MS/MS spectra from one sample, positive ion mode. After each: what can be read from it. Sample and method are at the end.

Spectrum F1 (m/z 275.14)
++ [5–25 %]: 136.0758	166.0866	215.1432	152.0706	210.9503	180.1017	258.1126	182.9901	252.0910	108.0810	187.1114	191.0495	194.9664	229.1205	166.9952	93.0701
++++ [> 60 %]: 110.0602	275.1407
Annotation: By mass alone: 152.0706 C8H10NO2+, 136.0758 C8H10NO+, 110.0602 C6H8NO+, 108.0810 C7H10N+, 93.0701 C7H9+. Often a marker: 136.0758 (tyrosine immonium); isomers are possible. Observed at 322 s.

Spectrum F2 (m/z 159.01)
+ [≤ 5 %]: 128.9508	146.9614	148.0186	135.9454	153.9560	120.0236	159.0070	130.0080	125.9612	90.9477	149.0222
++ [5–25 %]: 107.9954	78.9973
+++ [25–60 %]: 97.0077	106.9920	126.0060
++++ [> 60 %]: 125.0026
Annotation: Reads as calcium adduct ion (CaC6H5N3+). Observed at 327 s.

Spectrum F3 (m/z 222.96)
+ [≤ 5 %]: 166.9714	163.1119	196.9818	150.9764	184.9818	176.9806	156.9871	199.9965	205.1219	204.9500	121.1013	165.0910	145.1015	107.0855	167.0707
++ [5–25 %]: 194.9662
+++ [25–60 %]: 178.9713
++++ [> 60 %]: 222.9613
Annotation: Reads as inorganic or metal-containing ion. Observed at 328 s.

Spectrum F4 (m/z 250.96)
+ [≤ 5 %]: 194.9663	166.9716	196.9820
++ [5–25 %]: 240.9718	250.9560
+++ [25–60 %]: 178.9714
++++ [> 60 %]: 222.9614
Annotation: Reads as inorganic or metal-containing ion. Observed at 328 s.

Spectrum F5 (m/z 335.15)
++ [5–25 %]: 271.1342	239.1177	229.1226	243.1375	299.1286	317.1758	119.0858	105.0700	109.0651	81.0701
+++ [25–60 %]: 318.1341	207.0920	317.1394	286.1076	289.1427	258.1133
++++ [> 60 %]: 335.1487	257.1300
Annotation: By mass alone: 119.0858 C9H11+, 109.0651 C7H9O+, 105.0700 C8H9+, 81.0701 C6H9+. Observed at 330 s.

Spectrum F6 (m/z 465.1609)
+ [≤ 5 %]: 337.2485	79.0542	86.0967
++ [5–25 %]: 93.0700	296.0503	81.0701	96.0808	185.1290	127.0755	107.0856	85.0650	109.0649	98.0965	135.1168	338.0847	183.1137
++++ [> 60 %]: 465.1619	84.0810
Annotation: By mass alone: 135.1168 C10H15+, 127.0755 C7H11O2+, 109.0649 C7H9O+, 107.0856 C8H11+, 98.0965 C6H12N+, 96.0808 C6H10N+, 93.0700 C7H9+, 86.0967 C5H12N+, 85.0650 C5H9O+, 84.0810 C5H10N+, 81.0701 C6H9+, 79.0542 C6H7+. Often a marker: 84.0810 (lysine or pipecolate immonium); isomers are possible. Observed at 333 s.

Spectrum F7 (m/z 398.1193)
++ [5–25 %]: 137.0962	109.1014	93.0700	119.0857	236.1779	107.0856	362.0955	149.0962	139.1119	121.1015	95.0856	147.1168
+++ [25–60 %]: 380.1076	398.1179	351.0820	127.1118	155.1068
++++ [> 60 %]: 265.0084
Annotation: By mass alone: 155.1068 C9H15O2+, 149.0962 C10H13O+, 147.1168 C11H15+, 139.1119 C9H15O+, 137.0962 C9H13O+, 127.1118 C8H15O+, 121.1015 C9H13+, 119.0857 C9H11+, 109.1014 C8H13+, 107.0856 C8H11+, 95.0856 C7H11+, 93.0700 C7H9+. Observed at 337 s.

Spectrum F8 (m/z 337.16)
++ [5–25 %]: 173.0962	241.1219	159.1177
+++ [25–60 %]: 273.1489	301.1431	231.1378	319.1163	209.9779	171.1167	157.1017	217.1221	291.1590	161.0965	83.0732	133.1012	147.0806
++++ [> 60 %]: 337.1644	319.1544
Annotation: Reads as calcium adduct ion (CaC13H31NO4S+). Observed at 338 s.

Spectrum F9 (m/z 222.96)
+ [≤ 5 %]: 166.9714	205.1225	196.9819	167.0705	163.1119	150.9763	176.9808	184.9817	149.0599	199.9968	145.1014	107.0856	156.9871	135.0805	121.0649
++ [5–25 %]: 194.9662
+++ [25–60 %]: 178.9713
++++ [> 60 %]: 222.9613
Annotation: Reads as inorganic or metal-containing ion. Observed at 340 s.

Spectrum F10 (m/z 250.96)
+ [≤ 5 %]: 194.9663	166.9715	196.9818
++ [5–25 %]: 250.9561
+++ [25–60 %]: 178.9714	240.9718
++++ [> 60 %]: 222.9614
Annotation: Reads as inorganic or metal-containing ion. Observed at 340 s.

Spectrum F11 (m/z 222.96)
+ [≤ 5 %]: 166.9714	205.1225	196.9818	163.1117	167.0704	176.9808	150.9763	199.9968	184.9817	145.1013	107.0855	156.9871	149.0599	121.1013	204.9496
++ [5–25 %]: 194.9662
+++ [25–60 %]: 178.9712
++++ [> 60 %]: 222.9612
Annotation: Reads as inorganic or metal-containing ion. Observed at 346 s.

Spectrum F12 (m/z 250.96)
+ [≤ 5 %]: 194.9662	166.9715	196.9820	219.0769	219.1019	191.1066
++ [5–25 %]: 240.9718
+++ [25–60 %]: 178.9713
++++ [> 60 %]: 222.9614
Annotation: Reads as inorganic or metal-containing ion. Observed at 346 s.

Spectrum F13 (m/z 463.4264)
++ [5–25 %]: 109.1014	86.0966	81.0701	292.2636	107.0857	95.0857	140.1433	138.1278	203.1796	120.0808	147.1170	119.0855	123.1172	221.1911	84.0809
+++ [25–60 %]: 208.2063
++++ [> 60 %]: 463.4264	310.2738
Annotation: By mass alone: 147.1170 C11H15+, 140.1433 C9H18N+, 138.1278 C9H16N+, 123.1172 C9H15+, 120.0808 C8H10N+, 119.0855 C9H11+, 109.1014 C8H13+, 107.0857 C8H11+, 95.0857 C7H11+, 86.0966 C5H12N+, 84.0809 C5H10N+, 81.0701 C6H9+. Often a marker: 120.0808 (phenylalanine immonium), 86.0966 (leucine or isoleucine immonium); isomers are possible. Observed at 347 s.

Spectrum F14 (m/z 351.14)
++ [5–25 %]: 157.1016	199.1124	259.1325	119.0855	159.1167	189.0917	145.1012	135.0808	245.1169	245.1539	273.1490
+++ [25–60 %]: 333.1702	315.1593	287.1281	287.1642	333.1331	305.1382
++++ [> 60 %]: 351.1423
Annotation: Reads as calcium adduct ion (CaC16H27N2O2S+). Observed at 349 s.

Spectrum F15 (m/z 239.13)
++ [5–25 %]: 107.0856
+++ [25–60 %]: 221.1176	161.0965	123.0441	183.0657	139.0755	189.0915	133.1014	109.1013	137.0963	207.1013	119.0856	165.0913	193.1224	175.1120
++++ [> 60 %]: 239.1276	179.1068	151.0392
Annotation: By mass alone: 137.0963 C9H13O+, 133.1014 C10H13+, 119.0856 C9H11+, 109.1013 C8H13+, 107.0856 C8H11+. Observed at 350 s.

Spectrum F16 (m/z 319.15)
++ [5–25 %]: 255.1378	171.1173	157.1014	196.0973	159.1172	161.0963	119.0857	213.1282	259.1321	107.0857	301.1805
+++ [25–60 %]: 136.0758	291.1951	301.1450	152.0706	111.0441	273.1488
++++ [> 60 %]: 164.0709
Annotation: By mass alone: 159.1172 C12H15+, 157.1014 C12H13+, 152.0706 C8H10NO2+, 136.0758 C8H10NO+, 119.0857 C9H11+, 111.0441 C6H7O2+, 107.0857 C8H11+. Often a marker: 136.0758 (tyrosine immonium); isomers are possible. Observed at 351 s.

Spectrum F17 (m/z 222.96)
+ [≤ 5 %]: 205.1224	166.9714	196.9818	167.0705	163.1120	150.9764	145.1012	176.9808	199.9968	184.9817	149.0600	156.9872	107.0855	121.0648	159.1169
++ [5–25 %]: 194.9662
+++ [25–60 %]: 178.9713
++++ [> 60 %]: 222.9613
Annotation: Reads as inorganic or metal-containing ion. Observed at 352 s.

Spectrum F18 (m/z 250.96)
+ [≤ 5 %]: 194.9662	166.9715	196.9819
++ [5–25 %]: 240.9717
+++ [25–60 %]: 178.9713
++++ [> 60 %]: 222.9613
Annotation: Reads as inorganic or metal-containing ion. Observed at 352 s.

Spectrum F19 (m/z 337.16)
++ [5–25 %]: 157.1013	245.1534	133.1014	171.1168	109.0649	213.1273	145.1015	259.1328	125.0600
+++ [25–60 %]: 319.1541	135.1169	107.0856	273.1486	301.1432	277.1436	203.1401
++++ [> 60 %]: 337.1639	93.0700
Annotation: By mass alone: 171.1168 C13H15+, 157.1013 C12H13+, 145.1015 C11H13+, 135.1169 C10H15+, 133.1014 C10H13+, 125.0600 C7H9O2+, 109.0649 C7H9O+, 107.0856 C8H11+, 93.0700 C7H9+. Observed at 354 s.

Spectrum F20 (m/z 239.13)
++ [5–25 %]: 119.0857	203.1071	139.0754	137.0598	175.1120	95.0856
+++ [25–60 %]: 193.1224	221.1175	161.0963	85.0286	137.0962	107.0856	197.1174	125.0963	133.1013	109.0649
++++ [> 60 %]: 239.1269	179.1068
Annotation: By mass alone: 133.1013 C10H13+, 119.0857 C9H11+, 107.0856 C8H11+, 95.0856 C7H11+. Observed at 358 s.

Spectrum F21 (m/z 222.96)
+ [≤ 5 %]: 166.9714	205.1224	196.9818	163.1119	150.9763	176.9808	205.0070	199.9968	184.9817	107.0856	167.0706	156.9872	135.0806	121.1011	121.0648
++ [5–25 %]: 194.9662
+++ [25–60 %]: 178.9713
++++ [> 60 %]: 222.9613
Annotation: Reads as inorganic or metal-containing ion. Observed at 358 s.

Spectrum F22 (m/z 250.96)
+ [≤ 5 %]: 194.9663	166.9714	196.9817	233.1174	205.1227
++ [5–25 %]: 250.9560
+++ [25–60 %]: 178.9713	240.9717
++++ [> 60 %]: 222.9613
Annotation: Reads as inorganic or metal-containing ion. Observed at 358 s.

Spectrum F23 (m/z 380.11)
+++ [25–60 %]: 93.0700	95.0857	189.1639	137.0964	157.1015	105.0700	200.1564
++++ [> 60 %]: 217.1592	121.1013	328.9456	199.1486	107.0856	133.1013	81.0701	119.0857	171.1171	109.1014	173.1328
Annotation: By mass alone: 173.1328 C13H17+, 171.1171 C13H15+, 157.1015 C12H13+, 137.0964 C9H13O+, 133.1013 C10H13+, 121.1013 C9H13+, 119.0857 C9H11+, 109.1014 C8H13+, 107.0856 C8H11+, 105.0700 C8H9+, 95.0857 C7H11+, 93.0700 C7H9+, 81.0701 C6H9+. Observed at 360 s.

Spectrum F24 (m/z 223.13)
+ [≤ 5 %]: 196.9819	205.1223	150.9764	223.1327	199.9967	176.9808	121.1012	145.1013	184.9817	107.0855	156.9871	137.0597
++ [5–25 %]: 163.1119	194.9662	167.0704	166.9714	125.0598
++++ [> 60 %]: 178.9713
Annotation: No annotation. Observed at 361 s.

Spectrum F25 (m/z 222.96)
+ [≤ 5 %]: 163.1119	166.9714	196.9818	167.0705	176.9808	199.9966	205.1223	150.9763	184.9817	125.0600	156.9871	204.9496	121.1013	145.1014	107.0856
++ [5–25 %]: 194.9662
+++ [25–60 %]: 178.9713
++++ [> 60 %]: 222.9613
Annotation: Reads as inorganic or metal-containing ion. Observed at 364 s.

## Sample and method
Species named by the depositors: Pseudonitzschia
Mass spectrometer: Q-Exactive
Sample metadata: extract: unfiltered; material: coastal seawater dissolved organic matter; setting: coastal seawater site
Project: Pseudonitzschia Metabolomes
Accession: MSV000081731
